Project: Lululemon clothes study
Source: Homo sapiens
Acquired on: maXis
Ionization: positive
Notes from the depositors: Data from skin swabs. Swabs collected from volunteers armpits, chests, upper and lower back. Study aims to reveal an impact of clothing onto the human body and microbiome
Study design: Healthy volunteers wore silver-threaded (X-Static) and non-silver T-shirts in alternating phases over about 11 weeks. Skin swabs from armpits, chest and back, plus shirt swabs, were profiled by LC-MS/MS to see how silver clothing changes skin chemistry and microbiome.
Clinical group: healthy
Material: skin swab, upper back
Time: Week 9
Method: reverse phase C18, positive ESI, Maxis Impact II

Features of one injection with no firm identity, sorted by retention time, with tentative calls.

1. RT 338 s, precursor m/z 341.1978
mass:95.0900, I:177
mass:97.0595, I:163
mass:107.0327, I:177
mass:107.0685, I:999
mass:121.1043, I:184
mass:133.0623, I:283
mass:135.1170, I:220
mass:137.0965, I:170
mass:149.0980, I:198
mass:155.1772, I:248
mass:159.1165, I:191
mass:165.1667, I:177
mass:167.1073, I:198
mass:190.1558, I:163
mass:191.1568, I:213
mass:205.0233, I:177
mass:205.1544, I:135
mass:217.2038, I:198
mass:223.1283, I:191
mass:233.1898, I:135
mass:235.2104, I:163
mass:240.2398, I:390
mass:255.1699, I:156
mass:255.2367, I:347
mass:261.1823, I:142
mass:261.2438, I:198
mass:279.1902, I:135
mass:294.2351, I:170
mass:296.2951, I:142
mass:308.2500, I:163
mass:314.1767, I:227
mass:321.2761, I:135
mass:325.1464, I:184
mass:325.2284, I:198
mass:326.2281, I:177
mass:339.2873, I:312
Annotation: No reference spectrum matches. Formula: undetermined. Precursor loses SO3 to 261.2438, C6H8O6 to 165.1667. Fragments with one fitting formula: 107.0685 C4H11O3+.

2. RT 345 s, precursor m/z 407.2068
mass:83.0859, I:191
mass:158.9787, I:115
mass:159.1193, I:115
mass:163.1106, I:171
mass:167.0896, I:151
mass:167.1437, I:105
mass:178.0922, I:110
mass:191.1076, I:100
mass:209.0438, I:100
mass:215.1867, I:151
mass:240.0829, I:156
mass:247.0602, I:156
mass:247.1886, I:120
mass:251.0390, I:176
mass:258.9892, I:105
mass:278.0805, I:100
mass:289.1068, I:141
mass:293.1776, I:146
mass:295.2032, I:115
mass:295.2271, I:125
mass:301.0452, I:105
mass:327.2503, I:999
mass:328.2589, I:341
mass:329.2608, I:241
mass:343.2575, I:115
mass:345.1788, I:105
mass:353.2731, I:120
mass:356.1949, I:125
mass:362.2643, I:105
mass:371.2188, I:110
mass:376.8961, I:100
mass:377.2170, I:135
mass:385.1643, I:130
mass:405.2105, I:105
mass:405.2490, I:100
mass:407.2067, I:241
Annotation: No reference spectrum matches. Formula: undetermined. Precursor loses SO3 to 327.2503. Fragments with one fitting formula: 83.0859 C6H11+.

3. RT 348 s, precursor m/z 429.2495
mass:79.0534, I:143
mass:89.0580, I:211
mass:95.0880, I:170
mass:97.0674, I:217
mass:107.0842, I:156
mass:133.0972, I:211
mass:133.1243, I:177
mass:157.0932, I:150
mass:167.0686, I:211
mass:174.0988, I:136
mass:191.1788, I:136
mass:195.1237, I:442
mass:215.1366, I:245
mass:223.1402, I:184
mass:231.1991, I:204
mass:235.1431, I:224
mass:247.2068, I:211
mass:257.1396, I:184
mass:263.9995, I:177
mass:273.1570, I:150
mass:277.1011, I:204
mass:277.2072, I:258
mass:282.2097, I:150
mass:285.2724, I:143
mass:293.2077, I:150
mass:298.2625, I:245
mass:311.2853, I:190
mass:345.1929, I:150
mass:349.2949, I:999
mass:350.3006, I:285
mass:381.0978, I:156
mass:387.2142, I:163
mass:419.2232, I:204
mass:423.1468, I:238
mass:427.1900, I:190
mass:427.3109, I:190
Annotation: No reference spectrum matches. Formula: undetermined. Precursor loses SO3 to 349.2949. Fragments with one fitting formula: 89.0580 C4H9O2+. Commonly read as 89.0580 (polyethylene glycol unit), though other structures fit.

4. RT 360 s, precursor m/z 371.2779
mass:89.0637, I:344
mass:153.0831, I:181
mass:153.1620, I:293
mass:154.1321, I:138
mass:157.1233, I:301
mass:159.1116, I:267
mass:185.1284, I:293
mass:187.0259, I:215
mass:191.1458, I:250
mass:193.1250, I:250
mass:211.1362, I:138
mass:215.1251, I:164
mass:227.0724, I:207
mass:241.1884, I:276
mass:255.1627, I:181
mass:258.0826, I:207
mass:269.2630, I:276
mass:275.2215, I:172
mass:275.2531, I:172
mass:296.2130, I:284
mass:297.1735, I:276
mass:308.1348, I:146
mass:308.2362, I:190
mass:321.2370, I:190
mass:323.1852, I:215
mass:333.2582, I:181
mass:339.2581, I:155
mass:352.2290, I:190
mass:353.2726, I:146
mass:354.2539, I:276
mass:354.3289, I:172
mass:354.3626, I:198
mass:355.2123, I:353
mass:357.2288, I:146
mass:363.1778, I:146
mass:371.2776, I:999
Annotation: Ion formula probably C21H39O5+. Another ion of the same compound would help confirm this. Much of the strong signal is not assigned to this ion.

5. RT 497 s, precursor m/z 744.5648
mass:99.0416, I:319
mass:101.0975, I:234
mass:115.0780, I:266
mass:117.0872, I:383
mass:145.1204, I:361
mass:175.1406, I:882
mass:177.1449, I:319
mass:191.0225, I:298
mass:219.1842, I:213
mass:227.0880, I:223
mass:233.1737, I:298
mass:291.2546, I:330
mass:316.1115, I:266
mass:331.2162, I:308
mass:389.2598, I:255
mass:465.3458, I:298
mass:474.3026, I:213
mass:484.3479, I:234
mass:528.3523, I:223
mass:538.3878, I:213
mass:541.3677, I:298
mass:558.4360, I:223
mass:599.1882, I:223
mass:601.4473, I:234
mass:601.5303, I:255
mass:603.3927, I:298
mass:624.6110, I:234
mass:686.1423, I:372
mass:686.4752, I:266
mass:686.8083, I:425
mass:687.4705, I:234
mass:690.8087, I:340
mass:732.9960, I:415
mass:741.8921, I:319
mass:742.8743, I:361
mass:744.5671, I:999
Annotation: Ion formula probably C42H80O8P+. The selected precursor is its M+1 isotope peak.
